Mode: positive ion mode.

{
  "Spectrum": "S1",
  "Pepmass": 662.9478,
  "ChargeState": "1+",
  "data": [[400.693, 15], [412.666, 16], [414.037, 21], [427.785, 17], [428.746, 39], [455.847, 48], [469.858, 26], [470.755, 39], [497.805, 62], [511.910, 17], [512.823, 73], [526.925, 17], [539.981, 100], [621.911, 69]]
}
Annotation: Reads as inorganic or metal-containing ion. Confidence 0.65. RT 2617 s.

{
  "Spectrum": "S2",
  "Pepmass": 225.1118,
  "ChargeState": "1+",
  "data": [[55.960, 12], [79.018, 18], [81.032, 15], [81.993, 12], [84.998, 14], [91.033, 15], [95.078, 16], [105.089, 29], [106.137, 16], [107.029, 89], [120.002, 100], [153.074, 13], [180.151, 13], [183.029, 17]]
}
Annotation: Ion formula probably C12H17O4+. This scan alone may not settle the call. Much of the strong signal is not assigned to this ion. RT 2617 s.

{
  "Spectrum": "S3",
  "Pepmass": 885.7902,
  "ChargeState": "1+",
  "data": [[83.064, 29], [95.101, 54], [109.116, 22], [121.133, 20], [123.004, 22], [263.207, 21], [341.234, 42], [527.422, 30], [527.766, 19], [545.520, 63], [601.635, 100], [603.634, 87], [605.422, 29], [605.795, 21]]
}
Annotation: Ion formula probably C57H105O6+. RT 2618 s.

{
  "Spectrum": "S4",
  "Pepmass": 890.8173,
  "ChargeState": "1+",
  "data": [[95.098, 10], [97.108, 13], [265.164, 8, "C12H25O6+"], [495.886, 6], [510.954, 8], [575.625, 16], [577.098, 6], [589.503, 8], [590.313, 6], [591.556, 100], [593.619, 10], [603.590, 48], [617.306, 8], [619.994, 9]]
}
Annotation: Ion formula probably C56H108NO6+. Class: Glycerolipids. Confidence 0.89. RT 2618 s.

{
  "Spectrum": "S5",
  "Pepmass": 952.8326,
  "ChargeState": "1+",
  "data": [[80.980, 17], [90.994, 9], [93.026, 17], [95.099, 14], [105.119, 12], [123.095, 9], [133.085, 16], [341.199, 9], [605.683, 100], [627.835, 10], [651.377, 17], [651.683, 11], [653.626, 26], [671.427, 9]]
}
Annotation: The ion is C61H110NO6+. RT 2618 s.

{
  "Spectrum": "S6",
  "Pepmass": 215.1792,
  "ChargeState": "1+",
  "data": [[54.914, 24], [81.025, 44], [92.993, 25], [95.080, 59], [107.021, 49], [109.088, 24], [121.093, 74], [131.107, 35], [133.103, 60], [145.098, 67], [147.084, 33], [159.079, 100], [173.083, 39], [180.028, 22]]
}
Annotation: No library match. Formula: undetermined. RT 2619 s.

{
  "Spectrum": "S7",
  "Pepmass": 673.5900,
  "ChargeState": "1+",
  "data": [[109.111, 4], [135.118, 8], [147.034, 10], [161.166, 11], [175.193, 6], [243.202, 6], [369.372, 100, "C24H49O2+"]]
}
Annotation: Ion C45H78NaO2+, likely [M+Na]+ of C45H78O2; structure open. Class: Steroids and steroid derivatives. This scan alone may not settle the call. Confidence 0.76. RT 2619 s.

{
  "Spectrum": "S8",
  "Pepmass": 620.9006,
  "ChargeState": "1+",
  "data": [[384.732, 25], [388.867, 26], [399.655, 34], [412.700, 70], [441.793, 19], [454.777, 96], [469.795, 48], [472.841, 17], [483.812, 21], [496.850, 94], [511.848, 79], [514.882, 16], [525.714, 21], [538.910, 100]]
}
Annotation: Reads as inorganic or metal-containing ion. Confidence 0.65. RT 2619 s.

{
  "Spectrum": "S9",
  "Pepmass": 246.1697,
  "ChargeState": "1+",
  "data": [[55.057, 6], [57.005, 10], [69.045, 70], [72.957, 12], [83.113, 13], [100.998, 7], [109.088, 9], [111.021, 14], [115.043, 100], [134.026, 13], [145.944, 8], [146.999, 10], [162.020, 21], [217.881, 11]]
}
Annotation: Ion formula probably C12H24NO4+. Much of the strong signal is not assigned to this ion. RT 2619 s.

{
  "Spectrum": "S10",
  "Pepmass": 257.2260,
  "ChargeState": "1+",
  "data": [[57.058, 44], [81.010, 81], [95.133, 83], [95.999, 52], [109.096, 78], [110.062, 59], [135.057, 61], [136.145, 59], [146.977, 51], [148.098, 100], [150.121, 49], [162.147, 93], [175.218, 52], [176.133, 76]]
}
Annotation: The ion is C19H29+. This scan alone may not settle the call. Much of the strong signal is not assigned to this ion. RT 2619 s.

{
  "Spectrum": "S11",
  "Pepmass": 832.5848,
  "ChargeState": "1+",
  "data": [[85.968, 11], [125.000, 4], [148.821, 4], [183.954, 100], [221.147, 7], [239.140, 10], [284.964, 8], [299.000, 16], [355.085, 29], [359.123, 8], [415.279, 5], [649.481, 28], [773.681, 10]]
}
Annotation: Ion formula probably C48H83NO8P+. RT 2619 s.

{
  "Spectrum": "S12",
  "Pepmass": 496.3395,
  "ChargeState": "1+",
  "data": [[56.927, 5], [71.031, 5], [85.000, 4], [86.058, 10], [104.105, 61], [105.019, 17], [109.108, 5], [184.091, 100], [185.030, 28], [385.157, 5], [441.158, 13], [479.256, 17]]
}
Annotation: The ion is C24H51NO7P+. This scan alone may not settle the call. Much of the strong signal is not assigned to this ion. RT 2619 s.

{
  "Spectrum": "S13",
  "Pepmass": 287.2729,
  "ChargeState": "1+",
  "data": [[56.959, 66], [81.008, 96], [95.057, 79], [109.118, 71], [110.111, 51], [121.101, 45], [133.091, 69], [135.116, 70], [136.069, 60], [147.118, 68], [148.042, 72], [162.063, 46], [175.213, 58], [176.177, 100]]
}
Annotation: The ion is C21H35+. This scan alone may not settle the call. Much of the strong signal is not assigned to this ion. RT 2619 s.

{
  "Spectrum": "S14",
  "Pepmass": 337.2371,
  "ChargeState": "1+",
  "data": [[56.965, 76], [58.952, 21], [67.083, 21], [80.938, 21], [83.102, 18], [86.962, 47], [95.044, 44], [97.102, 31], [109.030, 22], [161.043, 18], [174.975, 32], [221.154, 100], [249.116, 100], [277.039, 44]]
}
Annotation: Ion formula probably C20H33O4+. RT 2619 s.

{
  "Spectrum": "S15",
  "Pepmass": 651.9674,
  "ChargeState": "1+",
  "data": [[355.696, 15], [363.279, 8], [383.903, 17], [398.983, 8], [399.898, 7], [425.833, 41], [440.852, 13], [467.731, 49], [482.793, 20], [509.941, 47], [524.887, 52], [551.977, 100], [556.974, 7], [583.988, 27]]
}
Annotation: Reads as inorganic or metal-containing ion. Confidence 0.65. RT 2620 s.

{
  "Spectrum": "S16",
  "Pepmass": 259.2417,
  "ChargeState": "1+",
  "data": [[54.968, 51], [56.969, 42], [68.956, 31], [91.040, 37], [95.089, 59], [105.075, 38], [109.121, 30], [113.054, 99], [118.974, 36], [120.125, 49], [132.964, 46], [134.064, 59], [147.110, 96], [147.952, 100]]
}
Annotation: The ion is C19H31+. This scan alone may not settle the call. Much of the strong signal is not assigned to this ion. RT 2620 s.

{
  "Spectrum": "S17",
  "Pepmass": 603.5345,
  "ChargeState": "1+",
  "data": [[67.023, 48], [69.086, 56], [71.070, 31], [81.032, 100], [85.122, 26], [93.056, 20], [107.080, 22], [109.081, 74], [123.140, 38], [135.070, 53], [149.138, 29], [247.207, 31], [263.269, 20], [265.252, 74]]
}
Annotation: The ion is C39H71O4+. This scan alone may not settle the call. RT 2621 s.

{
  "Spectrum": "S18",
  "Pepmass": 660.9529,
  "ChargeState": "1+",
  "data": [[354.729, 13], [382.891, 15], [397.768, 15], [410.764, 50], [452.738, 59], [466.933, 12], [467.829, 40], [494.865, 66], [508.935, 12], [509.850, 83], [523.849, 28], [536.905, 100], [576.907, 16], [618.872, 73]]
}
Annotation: Reads as inorganic or metal-containing ion. Confidence 0.65. RT 2621 s.

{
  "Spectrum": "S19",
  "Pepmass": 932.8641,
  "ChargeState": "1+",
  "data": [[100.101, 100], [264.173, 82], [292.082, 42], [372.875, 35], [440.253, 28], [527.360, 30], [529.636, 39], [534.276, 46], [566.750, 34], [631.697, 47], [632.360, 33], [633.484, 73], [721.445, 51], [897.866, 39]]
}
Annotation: Ion formula probably C59H114NO6+. Much of the strong signal is not assigned to this ion. RT 2621 s.

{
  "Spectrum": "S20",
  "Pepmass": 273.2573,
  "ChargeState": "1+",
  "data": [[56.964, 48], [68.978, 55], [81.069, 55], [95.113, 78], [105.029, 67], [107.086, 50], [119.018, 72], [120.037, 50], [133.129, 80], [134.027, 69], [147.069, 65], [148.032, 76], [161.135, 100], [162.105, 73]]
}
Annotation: Ion formula probably C20H33+. This scan alone may not settle the call. Much of the strong signal is not assigned to this ion. RT 2621 s.

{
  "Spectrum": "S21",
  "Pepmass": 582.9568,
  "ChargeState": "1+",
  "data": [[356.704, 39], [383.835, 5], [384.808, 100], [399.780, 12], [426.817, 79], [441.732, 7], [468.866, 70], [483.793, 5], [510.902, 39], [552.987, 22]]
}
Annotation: Reads as inorganic or metal-containing ion. Confidence 0.65. RT 2622 s.

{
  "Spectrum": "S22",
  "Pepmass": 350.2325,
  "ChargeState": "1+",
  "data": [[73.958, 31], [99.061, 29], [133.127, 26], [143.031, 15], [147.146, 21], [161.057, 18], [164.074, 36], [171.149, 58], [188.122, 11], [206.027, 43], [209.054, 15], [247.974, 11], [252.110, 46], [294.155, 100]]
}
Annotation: Ion formula probably C20H32NO4+. Much of the strong signal is not assigned to this ion. RT 2622 s.

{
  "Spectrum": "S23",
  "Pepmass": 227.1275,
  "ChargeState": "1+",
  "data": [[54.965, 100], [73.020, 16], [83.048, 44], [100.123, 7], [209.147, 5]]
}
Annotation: The ion is C12H19O4+. This scan alone may not settle the call. Much of the strong signal is not assigned to this ion. RT 2622 s.

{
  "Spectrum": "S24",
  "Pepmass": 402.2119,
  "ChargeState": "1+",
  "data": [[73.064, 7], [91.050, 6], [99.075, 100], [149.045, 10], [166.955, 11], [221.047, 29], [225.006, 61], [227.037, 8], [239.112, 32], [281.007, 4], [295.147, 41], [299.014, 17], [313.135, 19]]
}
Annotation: Reads as siloxane background ion. This scan alone may not settle the call. Confidence 0.93. RT 2622 s.

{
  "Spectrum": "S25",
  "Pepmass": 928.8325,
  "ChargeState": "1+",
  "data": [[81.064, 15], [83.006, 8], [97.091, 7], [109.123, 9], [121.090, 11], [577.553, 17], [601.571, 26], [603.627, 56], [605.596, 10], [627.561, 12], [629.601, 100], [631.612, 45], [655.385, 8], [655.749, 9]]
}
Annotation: Ion formula probably C59H110NO6+. RT 2622 s.

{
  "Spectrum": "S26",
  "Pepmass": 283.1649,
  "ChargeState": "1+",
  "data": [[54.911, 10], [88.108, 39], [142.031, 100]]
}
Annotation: Ion formula probably C14H23N2O4+. This scan alone may not settle the call. Much of the strong signal is not assigned to this ion. RT 2622 s.

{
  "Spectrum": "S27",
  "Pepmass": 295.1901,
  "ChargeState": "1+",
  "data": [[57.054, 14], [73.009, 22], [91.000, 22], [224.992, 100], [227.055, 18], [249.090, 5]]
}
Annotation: Reads as siloxane background ion. This scan alone may not settle the call. Confidence 0.93. RT 2622 s.

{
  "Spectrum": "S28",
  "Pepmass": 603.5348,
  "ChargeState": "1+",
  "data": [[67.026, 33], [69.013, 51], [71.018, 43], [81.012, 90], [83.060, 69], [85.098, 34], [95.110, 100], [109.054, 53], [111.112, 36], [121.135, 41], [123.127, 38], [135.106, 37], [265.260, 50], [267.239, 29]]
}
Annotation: Ion formula probably C39H71O4+. This scan alone may not settle the call. Much of the strong signal is not assigned to this ion. RT 2622 s.

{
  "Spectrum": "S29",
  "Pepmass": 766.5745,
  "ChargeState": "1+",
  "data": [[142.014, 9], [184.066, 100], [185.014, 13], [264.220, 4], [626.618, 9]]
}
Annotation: Ion formula probably C44H81NO7P+. RT 2623 s.

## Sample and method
Sample origin: Homo sapiens
MS platform: Orbitrap Eclipse
Preparation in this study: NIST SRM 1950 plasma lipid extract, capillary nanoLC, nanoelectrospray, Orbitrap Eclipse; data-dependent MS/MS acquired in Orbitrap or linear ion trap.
Method: MS/MS in quadrupole linear ion trap
Material: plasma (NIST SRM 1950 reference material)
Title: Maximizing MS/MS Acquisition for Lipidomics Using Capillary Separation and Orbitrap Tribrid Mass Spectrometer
